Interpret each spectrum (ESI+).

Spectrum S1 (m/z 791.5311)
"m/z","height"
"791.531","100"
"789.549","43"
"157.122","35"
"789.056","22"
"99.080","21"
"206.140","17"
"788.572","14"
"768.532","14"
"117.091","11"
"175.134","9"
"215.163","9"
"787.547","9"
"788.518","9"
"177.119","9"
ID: Low-mass fragments fit 157.122 C9H17O2+, 117.091 C6H13O2+. tR 566 s.

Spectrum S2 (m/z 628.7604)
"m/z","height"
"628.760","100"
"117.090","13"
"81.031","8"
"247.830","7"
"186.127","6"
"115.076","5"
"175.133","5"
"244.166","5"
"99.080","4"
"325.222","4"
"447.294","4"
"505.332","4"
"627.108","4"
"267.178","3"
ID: Likely inorganic or metal-containing ion. A better scan would help confirm this. tR 569 s.

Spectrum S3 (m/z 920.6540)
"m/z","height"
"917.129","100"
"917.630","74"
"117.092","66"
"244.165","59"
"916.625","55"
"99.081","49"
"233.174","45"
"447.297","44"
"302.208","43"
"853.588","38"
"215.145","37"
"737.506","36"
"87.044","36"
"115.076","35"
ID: Low-mass fragments fit 117.092 C6H13O2+, 115.076 C6H11O2+, 99.081 C6H11O+, 87.044 C4H7O2+. tR 569 s.

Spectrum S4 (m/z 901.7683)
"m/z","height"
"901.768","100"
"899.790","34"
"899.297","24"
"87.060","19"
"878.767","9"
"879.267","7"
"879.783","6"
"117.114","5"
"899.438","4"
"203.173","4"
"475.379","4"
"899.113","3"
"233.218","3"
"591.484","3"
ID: Low-mass fragments fit 117.114 C4H13N4+. tR 570 s.

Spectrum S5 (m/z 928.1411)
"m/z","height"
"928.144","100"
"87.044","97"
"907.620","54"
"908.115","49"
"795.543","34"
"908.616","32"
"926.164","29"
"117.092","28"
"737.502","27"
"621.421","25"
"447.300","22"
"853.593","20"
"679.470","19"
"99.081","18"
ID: Low-mass fragments fit 99.081 C6H11O+, 87.044 C4H7O2+. tR 580 s.

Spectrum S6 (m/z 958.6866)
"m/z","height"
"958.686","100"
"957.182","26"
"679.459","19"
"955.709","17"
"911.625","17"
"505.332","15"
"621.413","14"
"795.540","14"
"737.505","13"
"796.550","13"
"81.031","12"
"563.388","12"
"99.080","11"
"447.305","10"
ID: Low-mass fragments fit 99.080 C6H11O+. tR 581 s.

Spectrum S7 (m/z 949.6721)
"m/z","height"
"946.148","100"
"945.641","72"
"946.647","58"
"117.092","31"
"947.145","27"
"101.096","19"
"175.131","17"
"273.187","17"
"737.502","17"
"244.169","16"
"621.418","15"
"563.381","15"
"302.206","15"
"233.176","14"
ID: Low-mass fragments fit 101.096 C6H13O+. tR 582 s.

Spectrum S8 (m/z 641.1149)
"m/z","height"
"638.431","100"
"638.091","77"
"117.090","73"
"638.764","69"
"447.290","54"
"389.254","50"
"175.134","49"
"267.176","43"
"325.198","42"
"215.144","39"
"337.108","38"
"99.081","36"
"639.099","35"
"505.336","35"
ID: Tentative composition C30H25O16+. A better scan would help confirm this. Some main peaks are unassigned, so the spectrum may be mixed. tR 583 s.

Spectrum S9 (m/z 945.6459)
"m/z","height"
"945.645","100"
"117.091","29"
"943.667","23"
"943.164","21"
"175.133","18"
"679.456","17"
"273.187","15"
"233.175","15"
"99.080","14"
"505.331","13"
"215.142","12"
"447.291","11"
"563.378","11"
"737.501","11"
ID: Low-mass fragments fit 117.091 C6H13O2+, 99.080 C6H11O+. tR 583 s.

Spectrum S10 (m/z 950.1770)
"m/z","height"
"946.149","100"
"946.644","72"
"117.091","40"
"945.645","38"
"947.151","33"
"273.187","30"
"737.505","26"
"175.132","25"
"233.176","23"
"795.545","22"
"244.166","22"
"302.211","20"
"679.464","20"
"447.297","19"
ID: No confident match or formula. tR 584 s.

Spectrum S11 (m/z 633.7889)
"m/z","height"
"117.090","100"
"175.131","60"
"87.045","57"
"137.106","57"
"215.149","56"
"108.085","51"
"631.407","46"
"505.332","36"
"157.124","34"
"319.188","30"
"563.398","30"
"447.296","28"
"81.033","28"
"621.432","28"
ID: Low-mass fragments fit 87.045 C4H7O2+. tR 585 s.

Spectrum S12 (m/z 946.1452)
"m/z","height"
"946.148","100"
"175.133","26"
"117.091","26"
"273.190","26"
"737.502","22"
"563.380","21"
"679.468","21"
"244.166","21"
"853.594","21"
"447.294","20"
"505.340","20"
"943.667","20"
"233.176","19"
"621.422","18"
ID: Low-mass fragments fit 117.091 C6H13O2+. tR 586 s.

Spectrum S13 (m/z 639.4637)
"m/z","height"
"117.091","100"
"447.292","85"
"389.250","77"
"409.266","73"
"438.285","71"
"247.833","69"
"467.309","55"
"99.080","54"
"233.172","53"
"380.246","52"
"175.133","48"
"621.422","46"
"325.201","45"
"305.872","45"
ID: Low-mass fragments fit 117.091 C6H13O2+, 99.080 C6H11O+. tR 587 s.

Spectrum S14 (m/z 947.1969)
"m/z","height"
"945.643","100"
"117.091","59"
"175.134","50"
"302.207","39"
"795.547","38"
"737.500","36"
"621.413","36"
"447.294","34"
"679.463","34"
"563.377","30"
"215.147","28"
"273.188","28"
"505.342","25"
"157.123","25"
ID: Low-mass fragments fit 117.091 C6H13O2+. tR 587 s.

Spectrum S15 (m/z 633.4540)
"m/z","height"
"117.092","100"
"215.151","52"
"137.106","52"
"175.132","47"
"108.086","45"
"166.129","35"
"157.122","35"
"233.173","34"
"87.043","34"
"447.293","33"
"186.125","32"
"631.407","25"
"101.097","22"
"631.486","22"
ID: Low-mass fragments fit 157.122 C9H17O2+, 101.097 C6H13O+. tR 587 s.

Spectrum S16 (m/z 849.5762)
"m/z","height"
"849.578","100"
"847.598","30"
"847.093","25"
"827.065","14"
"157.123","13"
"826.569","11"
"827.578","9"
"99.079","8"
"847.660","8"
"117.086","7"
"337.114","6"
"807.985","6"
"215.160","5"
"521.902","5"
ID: Low-mass fragments fit 157.123 C9H17O2+. tR 588 s.

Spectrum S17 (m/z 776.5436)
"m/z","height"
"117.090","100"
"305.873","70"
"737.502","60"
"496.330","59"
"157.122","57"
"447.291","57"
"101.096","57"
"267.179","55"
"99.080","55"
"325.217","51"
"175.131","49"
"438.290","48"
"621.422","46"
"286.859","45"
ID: Low-mass fragments fit 157.122 C9H17O2+, 101.096 C6H13O+. tR 588 s.

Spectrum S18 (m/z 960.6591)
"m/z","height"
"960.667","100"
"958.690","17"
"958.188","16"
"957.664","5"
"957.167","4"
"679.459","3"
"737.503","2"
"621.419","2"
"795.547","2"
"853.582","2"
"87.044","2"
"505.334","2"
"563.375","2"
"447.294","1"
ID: Low-mass fragments fit 87.044 C4H7O2+. tR 591 s.

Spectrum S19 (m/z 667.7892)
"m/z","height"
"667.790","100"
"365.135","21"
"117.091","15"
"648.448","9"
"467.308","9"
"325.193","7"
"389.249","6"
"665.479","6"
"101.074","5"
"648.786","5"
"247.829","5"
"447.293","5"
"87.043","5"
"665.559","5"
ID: Likely inorganic or metal-containing ion. A better scan would help confirm this. tR 592 s.

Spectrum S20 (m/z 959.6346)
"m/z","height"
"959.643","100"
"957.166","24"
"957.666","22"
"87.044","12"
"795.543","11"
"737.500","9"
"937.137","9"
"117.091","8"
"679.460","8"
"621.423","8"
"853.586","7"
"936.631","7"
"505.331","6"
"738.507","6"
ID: Low-mass fragments fit 117.091 C6H13O2+, 87.044 C4H7O2+. tR 593 s.

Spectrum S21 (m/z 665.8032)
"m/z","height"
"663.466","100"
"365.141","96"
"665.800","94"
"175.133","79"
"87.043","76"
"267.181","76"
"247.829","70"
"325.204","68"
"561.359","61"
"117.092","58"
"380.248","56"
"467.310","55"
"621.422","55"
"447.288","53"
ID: Likely inorganic or metal-containing ion. A better scan would help confirm this. tR 593 s.

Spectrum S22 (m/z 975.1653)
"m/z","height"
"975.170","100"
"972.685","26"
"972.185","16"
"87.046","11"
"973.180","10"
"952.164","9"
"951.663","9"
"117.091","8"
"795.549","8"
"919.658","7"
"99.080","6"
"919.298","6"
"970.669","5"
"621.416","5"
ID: Low-mass fragments fit 117.091 C6H13O2+, 99.080 C6H11O+. tR 594 s.

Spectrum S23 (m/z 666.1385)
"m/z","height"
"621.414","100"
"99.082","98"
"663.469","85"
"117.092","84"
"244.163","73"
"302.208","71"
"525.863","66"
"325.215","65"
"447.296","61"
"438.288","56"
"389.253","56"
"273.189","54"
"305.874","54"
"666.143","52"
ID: Likely inorganic or metal-containing ion. A better scan would help confirm this. tR 594 s.

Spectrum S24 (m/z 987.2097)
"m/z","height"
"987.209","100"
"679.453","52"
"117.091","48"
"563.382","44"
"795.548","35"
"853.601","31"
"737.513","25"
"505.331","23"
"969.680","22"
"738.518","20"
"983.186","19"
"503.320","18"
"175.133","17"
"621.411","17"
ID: Low-mass fragments fit 117.091 C6H13O2+. tR 595 s.

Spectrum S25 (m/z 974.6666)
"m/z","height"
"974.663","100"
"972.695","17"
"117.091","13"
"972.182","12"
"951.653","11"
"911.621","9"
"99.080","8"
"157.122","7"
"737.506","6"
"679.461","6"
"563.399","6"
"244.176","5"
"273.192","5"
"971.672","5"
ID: Low-mass fragments fit 157.122 C9H17O2+, 117.091 C6H13O2+, 99.080 C6H11O+. tR 595 s.

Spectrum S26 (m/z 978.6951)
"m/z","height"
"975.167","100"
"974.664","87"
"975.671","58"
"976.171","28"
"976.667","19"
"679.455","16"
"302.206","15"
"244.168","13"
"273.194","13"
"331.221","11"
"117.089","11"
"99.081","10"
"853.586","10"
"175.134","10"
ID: Low-mass fragments fit 99.081 C6H11O+. tR 597 s.

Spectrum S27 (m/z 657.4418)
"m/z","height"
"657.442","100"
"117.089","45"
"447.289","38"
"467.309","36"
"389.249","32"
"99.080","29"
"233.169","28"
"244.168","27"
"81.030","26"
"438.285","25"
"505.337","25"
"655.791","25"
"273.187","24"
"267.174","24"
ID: Low-mass fragments fit 99.080 C6H11O+. tR 597 s.

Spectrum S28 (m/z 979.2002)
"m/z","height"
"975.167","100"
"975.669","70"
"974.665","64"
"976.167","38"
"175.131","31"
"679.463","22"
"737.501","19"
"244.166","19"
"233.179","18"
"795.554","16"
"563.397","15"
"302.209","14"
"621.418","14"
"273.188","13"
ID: Unassigned. tR 598 s.

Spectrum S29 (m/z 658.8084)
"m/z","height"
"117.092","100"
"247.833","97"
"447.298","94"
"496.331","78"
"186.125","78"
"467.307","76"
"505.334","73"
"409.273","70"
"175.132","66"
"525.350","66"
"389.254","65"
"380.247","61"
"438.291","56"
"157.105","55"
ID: No annotation. tR 601 s.

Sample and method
Sample origin: Homo sapiens
Acquired on: maXis
Material: feces
Data set: Danone fermentation study
Tags: fecal, fermentation, fermented foods
MassIVE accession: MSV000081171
